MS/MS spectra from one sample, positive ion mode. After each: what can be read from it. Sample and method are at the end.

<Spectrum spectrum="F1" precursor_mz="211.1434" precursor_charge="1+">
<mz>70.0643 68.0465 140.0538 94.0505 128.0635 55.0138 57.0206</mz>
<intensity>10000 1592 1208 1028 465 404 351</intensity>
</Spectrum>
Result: Tentatively Cyclo(proline-leucine), CC(C)CC1NC(=O)C2CCCN2C1=O or a related isomer (C11H18N2O2, [M+H]+). RT = 1.2 min.
Possible structures for C11H18N2O2 [M+H]+ (probability): Cyclo(proline-leucine), CC(C)CC1NC(=O)C2CCCN2C1=O, p=0.61; not listed, p=0.39
Peaks: m/z 70.0643 C4H8N+

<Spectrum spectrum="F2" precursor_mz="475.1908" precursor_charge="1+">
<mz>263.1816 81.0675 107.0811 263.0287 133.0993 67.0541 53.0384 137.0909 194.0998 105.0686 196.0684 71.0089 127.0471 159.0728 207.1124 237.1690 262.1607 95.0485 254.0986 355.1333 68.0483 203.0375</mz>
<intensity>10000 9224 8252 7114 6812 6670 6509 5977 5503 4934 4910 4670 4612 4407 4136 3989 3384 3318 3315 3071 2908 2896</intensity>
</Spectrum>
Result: By mass alone: 67.0541 C5H7+. RT = 1.7 min

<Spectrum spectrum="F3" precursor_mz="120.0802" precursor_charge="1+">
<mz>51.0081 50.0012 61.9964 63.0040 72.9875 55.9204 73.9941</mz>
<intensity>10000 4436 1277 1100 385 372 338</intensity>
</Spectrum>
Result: The ion is C8H10N+. This scan alone may not settle the call. Some main peaks are unassigned, so the spectrum may be mixed. RT = 1.3 min

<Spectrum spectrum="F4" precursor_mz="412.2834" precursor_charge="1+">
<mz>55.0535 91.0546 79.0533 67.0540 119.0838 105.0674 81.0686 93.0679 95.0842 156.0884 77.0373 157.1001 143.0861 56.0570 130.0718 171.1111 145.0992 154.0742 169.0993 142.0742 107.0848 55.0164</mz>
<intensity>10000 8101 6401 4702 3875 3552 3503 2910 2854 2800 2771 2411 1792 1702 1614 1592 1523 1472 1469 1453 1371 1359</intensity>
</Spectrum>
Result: Ion formula probably C26H38NO3+. Another ion of the same compound would help confirm this. RT = 1.7 min.
Peaks: m/z 55.0164 C3H3O+; m/z 55.0535 C4H7+; m/z 67.0540 C5H7+; m/z 77.0373 C6H5+; m/z 79.0533 C6H7+; m/z 81.0686 C6H9+; m/z 91.0546 C7H7+; m/z 93.0679 C7H9+; m/z 95.0842 C7H11+; m/z 107.0848 C8H11+; m/z 119.0838 C9H11+; m/z 143.0861 C11H11+; m/z 145.0992 C11H13+; m/z 157.1001 C12H13+; m/z 169.0993 C13H13+

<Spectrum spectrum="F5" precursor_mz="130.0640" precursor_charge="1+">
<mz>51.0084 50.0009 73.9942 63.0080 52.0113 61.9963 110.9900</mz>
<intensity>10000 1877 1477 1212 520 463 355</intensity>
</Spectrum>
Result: The ion is C9H8N+. This scan alone may not settle the call. Some main peaks are unassigned, so the spectrum may be mixed. RT = 1.2 min

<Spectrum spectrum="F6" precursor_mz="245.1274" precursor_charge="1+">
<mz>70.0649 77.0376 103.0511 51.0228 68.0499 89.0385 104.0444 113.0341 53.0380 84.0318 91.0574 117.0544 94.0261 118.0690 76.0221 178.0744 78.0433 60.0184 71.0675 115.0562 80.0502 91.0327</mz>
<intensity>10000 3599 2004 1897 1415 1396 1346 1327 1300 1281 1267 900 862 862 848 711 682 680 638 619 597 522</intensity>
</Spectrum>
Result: Tentatively cyclo(L-Phe-D-Pro), O=C1NC(Cc2ccccc2)C(=O)N2CCCC12 or a related isomer (C14H16N2O2, [M+H]+). RT = 1.3 min.
Possible structures for C14H16N2O2 [M+H]+ (probability): cyclo(L-Phe-D-Pro), O=C1NC(Cc2ccccc2)C(=O)N2CCCC12, p=0.66; not listed, p=0.34
Peaks: m/z 51.0228 C4H3+; m/z 53.0380 C4H5+; m/z 68.0499 C4H6N+; m/z 70.0649 C4H8N+; m/z 77.0376 C6H5+; m/z 80.0502 C5H6N+; m/z 89.0385 C7H5+; m/z 103.0511 C3H7N2O2+; m/z 113.0341 C4H5N2O2+

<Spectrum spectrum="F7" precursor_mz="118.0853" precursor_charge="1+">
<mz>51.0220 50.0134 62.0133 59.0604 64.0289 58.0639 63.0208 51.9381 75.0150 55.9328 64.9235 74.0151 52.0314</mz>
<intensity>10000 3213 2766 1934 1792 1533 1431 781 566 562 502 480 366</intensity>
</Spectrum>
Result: Ion formula probably C5H12NO2+. RT = 1.5 min.
Peaks: m/z 51.0220 C4H3+ (CH9NO2 lost); m/z 58.0639 C3H8N+ (C2H4O2 lost)

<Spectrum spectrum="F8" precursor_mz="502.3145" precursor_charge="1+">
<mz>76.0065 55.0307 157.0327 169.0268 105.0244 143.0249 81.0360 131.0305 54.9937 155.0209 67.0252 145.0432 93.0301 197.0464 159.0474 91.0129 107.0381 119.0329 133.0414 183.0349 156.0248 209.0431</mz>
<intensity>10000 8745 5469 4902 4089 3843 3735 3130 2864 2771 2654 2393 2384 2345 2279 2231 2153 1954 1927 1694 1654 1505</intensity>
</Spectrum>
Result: Ion formula probably C29H44NO6+. This scan alone may not settle the call. Some main peaks are unassigned, so the spectrum may be mixed. RT = 1.6 min

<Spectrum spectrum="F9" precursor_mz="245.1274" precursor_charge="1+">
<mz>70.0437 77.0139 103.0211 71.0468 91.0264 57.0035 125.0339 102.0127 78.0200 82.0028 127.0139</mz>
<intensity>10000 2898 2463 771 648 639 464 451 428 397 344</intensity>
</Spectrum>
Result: Ion formula probably C14H17N2O2+. This scan alone may not settle the call. Some main peaks are unassigned, so the spectrum may be mixed. RT = 1.3 min

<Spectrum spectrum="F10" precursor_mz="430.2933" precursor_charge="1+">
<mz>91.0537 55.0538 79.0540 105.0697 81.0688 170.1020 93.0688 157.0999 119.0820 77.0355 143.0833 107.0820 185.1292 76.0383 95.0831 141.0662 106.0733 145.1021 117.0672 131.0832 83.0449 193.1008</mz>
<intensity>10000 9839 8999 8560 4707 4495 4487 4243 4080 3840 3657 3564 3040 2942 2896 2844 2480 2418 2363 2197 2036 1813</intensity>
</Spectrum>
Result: Ion formula probably C26H40NO4+. RT = 1.7 min.
Peaks: m/z 55.0538 C4H7+; m/z 76.0383 C2H6NO2+; m/z 79.0540 C6H7+; m/z 81.0688 C6H9+; m/z 91.0537 C7H7+; m/z 93.0688 C7H9+; m/z 105.0697 C8H9+; m/z 145.1021 C11H13+; m/z 157.0999 C12H13+; m/z 193.1008 C15H13+

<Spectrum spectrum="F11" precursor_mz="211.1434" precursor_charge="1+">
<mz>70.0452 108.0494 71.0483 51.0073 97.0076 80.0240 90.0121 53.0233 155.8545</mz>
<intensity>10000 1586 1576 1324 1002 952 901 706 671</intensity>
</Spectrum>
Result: Ion formula probably C11H19N2O2+. This scan alone may not settle the call. Some main peaks are unassigned, so the spectrum may be mixed. RT = 1.2 min

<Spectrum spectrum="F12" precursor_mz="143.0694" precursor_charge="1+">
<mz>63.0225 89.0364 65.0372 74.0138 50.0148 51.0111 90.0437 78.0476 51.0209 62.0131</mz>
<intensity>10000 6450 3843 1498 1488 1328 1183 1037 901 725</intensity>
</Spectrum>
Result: Likely formula C7H10O3 ([M+H]+, ion C7H11O3+). RT = 1.4 min.
Possible structures for C7H10O3 [M+H]+ (probability): methyl 5-methyl-2,3-dihydrofuran-4-carboxylate, COC(=O)C1=C(C)OCC1, p=0.11; not listed, p=0.89
Peaks: m/z 63.0225 C5H3+ (C2H8O3 lost); m/z 65.0372 C5H5+ (C2H6O3 lost)

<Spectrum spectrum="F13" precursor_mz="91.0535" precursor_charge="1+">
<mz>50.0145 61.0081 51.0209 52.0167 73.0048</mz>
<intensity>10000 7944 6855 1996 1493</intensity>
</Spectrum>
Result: Ion formula probably C7H7+. This scan alone may not settle the call. RT = 1.3 min

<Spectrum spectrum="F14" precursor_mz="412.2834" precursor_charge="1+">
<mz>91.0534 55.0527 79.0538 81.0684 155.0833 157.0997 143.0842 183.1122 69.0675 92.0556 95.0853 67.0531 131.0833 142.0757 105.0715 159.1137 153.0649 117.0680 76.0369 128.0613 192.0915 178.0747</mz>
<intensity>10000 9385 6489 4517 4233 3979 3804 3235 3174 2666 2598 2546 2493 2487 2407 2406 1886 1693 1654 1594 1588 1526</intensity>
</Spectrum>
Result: Ion formula probably C26H38NO3+. Another ion of the same compound would help confirm this. RT = 1.7 min.
Peaks: m/z 55.0527 C4H7+; m/z 67.0531 C5H7+; m/z 79.0538 C6H7+; m/z 81.0684 C6H9+; m/z 91.0534 C7H7+; m/z 95.0853 C7H11+; m/z 117.0680 C9H9+; m/z 143.0842 C11H11+; m/z 157.0997 C12H13+

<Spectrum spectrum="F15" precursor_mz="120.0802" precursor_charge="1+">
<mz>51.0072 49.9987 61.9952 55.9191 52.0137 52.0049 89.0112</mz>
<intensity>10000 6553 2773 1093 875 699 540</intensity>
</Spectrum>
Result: Ion formula probably C8H10N+. This scan alone may not settle the call. Some main peaks are unassigned, so the spectrum may be mixed. RT = 1.3 min

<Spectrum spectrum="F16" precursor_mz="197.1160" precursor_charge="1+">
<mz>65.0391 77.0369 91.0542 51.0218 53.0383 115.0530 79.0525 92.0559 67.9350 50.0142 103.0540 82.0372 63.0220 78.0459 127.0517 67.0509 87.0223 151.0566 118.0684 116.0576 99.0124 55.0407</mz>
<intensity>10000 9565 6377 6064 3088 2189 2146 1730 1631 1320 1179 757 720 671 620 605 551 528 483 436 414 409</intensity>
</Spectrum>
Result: Likely formula C11H16O3 ([M+H]+, ion C11H17O3+). RT = 1.4 min.
Peaks: m/z 51.0218 C4H3+; m/z 53.0383 C4H5+; m/z 63.0220 C5H3+; m/z 65.0391 C5H5+; m/z 77.0369 C6H5+; m/z 79.0525 C6H7+; m/z 91.0542 C7H7+; m/z 103.0540 C8H7+ (C3H10O3 lost); m/z 115.0530 C9H7+ (C2H10O3 lost)

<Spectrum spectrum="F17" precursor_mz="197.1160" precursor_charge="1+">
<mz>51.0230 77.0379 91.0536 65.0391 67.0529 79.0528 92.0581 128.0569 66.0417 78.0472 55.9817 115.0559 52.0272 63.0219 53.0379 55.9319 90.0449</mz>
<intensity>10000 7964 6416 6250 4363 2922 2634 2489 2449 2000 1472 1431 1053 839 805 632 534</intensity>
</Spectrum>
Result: Likely formula C11H16O3 ([M+H]+, ion C11H17O3+). RT = 1.4 min.
Peaks: m/z 51.0230 C4H3+; m/z 53.0379 C4H5+; m/z 63.0219 C5H3+; m/z 65.0391 C5H5+; m/z 67.0529 C5H7+; m/z 77.0379 C6H5+; m/z 79.0528 C6H7+; m/z 91.0536 C7H7+

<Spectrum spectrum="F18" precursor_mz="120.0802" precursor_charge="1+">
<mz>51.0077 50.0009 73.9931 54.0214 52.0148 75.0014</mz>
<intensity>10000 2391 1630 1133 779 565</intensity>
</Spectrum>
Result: The ion is C8H10N+. This scan alone may not settle the call. Some main peaks are unassigned, so the spectrum may be mixed. RT = 1.2 min

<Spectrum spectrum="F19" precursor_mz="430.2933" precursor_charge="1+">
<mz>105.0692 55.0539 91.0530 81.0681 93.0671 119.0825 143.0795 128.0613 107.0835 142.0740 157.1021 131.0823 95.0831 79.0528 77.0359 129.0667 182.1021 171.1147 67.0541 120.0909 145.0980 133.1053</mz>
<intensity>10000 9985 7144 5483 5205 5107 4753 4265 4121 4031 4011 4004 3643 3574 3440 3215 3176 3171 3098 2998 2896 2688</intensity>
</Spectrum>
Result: Ion formula probably C26H40NO4+. Another ion of the same compound would help confirm this. Some main peaks are unassigned, so the spectrum may be mixed. RT = 1.7 min

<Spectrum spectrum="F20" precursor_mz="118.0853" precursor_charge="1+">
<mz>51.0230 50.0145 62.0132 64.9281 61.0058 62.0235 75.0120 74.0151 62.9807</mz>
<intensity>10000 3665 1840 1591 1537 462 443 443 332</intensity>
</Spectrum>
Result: Ion formula probably C5H12NO2+. RT = 1.3 min.
Peaks: m/z 51.0230 C4H3+ (CH9NO2 lost); m/z 62.0235 CH4NO2+ (C4H8 lost)

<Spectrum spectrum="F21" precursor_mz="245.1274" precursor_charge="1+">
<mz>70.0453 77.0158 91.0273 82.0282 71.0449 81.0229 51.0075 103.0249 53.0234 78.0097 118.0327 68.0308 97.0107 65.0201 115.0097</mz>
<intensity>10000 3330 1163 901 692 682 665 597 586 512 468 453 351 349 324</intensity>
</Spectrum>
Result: Ion formula probably C14H17N2O2+. This scan alone may not settle the call. Some main peaks are unassigned, so the spectrum may be mixed. RT = 1.2 min

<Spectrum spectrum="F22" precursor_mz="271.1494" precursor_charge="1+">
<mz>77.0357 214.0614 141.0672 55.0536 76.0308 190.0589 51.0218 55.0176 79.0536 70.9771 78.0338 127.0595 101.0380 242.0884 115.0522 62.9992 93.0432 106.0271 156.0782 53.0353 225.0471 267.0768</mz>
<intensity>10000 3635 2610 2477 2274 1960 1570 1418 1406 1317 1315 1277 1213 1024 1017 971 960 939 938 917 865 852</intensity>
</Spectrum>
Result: By mass alone: 78.0338 C5H4N+, 55.0536 C4H7+, 55.0176 C3H3O+. RT = 1.4 min

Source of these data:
Source: Antarctic bacteria
Mass spectrometer: Agilent QTOF
Study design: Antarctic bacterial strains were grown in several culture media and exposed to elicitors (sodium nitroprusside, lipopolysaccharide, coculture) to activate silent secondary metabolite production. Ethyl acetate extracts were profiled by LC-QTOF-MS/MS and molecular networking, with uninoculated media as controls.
Medium: CGA
Data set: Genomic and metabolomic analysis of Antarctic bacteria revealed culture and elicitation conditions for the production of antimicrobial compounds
Tags: Metabolome, Antarctic, Bacteria
Accession: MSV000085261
